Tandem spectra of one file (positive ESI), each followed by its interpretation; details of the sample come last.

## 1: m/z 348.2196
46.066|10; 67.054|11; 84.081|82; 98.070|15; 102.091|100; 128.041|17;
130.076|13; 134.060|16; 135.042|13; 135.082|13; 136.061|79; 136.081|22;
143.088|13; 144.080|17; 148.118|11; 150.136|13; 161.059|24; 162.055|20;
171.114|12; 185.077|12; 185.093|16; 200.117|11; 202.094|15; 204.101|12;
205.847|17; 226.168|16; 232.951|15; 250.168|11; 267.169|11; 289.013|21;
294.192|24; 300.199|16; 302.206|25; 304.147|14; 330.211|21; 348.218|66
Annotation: By mass alone: 84.081 C5H10N+, 46.066 C2H8N+. Often a marker: 84.081 (lysine or pipecolate immonium); isomers are possible. No confident formula. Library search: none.

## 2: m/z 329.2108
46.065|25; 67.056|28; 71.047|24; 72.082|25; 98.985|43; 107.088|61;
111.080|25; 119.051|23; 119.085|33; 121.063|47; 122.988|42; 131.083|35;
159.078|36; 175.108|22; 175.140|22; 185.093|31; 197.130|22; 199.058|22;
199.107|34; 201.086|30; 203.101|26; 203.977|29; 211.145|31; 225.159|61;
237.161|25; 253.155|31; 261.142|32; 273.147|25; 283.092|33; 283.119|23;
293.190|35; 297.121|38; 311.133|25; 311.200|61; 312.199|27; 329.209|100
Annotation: Tentative composition C21H29O3+. Much of the strong signal is not assigned to this ion.

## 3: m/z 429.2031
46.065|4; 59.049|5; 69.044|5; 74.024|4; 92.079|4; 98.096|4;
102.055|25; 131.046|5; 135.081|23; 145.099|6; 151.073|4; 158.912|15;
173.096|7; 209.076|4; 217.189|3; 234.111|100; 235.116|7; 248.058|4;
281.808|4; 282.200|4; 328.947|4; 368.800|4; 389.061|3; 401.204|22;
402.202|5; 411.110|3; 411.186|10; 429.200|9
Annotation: C23H29N2O6+; most likely C23H28N2O6 as [M+H]+. No structure assigned.
Peak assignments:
  59.049: C3H7O+
  69.044: C3H5N2+
  98.096: C6H12N+
  102.055: C4H8NO2+
  135.081: C9H11O+
  173.096: C12H13O+
  234.111: C13H16NO3+ (C10H13NO3 lost)
  401.204: C22H29N2O5+ (CO lost)
  429.200: C23H29N2O6+ (precursor)
Chance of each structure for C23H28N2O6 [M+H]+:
  CC(C)(c1ccc(OCC(O)CNC=O)cc1)c1ccc(OCC2CNC(=O)O2)cc1 (in silico): 15%
  something else: 85%

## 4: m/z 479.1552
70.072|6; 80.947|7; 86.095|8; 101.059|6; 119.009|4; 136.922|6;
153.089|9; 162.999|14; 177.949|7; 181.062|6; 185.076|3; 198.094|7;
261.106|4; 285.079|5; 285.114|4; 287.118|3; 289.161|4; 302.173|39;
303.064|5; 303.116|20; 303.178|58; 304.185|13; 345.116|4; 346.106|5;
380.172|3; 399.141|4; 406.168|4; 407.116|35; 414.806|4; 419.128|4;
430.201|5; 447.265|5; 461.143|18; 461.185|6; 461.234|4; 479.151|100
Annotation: Mass differences fit H2O to 461.143. By mass alone: 86.095 C5H12N+. No confident formula. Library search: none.

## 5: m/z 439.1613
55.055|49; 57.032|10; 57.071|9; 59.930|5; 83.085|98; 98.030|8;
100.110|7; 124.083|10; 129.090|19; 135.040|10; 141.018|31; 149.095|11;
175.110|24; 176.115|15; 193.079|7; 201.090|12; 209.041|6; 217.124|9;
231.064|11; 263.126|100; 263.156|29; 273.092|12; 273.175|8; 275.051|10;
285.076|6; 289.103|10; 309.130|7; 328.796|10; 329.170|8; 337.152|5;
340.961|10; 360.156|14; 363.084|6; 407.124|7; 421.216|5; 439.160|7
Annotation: By mass alone: 83.085 C6H11+, 57.071 C4H9+, 55.055 C4H7+. No confident formula. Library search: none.

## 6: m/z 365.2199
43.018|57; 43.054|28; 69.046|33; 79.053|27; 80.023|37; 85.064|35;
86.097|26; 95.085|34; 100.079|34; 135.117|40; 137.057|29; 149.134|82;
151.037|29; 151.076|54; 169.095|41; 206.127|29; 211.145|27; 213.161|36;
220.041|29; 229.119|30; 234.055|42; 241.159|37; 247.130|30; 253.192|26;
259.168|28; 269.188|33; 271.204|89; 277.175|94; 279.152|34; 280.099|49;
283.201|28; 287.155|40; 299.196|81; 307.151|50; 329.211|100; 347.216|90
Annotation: By mass alone: 135.117 C10H15+, 95.085 C7H11+, 86.097 C5H12N+, 80.023 C3H2N3+, 69.046 C3H5N2+, 43.054 C3H7+, 43.018 C2H3O+. Often a marker: 86.097 (leucine or isoleucine immonium); isomers are possible. No confident formula. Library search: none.

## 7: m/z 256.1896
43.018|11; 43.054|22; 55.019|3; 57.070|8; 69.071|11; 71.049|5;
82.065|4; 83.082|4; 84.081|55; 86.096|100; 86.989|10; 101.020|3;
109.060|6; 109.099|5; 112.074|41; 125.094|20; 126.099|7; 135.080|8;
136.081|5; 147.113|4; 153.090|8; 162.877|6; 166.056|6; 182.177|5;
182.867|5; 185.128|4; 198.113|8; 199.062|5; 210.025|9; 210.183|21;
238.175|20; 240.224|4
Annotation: C14H26NO3+; most likely C14H25NO3 as [M+H]+. No structure assigned.
Peak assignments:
  43.018: C2H3O+
  43.054: C3H7+
  57.070: C4H9+ (C10H17NO3 lost)
  69.071: C5H9+ (C9H17NO3 lost)
  71.049: C4H7O+ (C10H19NO2 lost)
  84.081: C5H10N+ (C9H16O3 lost)
  86.096: C5H12N+ (C9H14O3 lost)
  135.080: C9H11O+ (C5H15NO2 lost)
  153.090: C9H13O2+ (C5H13NO lost)
  198.113: C10H16NO3+ (C4H10 lost)

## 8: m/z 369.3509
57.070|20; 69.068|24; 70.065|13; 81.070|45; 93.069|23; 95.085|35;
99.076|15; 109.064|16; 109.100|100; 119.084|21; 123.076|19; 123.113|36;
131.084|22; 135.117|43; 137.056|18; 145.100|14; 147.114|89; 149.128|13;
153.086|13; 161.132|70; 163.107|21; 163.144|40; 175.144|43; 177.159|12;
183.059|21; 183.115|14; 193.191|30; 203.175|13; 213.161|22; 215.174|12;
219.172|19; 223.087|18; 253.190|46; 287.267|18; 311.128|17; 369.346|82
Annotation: By mass alone: 161.132 C12H17+, 149.128 C6H17N2O2+, 135.117 C10H15+, 95.085 C7H11+, 81.070 C6H9+, 70.065 C4H8N+, 57.070 C4H9+. No confident formula. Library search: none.

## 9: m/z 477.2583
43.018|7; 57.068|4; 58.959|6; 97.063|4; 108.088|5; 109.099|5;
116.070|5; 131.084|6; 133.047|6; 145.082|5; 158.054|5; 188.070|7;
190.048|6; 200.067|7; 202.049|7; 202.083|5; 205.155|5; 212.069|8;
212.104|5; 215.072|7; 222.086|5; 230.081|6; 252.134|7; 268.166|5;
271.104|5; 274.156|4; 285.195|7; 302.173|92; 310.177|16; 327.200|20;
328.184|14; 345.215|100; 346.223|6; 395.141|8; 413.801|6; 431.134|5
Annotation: Mass differences fit C5H8O4 to 345.215. By mass alone: 43.018 C2H3O+. No confident formula. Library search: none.

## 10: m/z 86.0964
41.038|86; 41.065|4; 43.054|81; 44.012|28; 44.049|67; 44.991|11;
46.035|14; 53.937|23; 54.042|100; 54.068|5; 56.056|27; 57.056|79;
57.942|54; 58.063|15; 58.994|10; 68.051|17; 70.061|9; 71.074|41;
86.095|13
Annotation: C5H12N+; most likely C5H11N as [M+H]+. No structure assigned.
Peak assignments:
  41.038: C3H5+ (C2H7N lost)
  43.054: C3H7+ (C2H5N lost)
  44.049: C2H6N+ (C3H6 lost)
  86.095: C5H12N+ (precursor)

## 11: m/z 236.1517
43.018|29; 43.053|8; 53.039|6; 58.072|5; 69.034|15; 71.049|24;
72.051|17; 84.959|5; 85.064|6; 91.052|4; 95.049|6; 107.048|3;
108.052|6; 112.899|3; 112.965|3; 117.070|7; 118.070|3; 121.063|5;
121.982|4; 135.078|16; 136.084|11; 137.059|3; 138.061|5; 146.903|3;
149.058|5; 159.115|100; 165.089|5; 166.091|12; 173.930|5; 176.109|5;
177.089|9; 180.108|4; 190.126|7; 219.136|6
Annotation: By mass alone: 43.053 C3H7+, 43.018 C2H3O+. No confident formula. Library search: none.

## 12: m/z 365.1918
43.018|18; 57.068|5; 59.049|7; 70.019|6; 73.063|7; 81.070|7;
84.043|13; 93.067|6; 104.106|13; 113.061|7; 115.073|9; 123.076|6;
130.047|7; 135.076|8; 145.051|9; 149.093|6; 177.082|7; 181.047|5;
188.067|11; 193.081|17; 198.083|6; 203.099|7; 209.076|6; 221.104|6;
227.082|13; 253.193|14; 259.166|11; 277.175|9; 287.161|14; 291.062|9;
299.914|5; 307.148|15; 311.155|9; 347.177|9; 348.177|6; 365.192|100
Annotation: By mass alone: 104.106 C5H14NO+, 81.070 C6H9+, 59.049 C3H7O+, 43.018 C2H3O+. Often a marker: 104.106 (choline); isomers are possible. No confident formula. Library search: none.

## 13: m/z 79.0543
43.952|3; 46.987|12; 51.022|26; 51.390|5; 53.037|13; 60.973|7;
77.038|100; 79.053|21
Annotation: Tentative composition C6H7+.

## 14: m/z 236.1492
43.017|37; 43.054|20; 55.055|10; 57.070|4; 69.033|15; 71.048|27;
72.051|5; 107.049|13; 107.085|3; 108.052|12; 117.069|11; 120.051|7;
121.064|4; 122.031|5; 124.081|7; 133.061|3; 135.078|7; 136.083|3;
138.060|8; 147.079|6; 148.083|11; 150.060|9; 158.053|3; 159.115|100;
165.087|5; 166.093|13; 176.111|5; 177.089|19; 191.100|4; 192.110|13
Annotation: By mass alone: 55.055 C4H7+, 43.054 C3H7+, 43.017 C2H3O+. No confident formula. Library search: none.

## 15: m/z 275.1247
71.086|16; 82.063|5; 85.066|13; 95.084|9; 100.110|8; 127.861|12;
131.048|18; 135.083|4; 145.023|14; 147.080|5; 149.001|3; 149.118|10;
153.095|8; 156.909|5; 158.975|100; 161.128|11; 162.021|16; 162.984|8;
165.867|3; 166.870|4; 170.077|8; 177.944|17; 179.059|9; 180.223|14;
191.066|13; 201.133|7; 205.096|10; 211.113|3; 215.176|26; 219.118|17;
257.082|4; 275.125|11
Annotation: By mass alone: 85.066 C5H9O+, 71.086 C5H11+. No confident formula. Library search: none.

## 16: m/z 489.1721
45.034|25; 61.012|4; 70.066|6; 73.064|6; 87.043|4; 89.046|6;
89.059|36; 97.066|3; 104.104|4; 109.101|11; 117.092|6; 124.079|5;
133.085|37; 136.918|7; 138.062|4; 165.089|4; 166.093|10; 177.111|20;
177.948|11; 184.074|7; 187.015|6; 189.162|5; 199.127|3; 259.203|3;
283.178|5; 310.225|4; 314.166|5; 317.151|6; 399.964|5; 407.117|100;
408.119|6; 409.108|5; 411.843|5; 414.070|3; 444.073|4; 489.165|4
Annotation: By mass alone: 117.092 C6H13O2+, 109.101 C8H13+, 89.059 C4H9O2+, 70.066 C4H8N+, 45.034 C2H5O+. Often a marker: 89.059 (polyethylene glycol unit); isomers are possible. No confident formula. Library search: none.

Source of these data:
Organism or sample type: Homo sapiens
Instrument: 6545 Q-TOF LC/MS
Dataset: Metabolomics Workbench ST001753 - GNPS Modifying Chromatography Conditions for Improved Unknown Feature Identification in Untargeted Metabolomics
Tags: GNPS
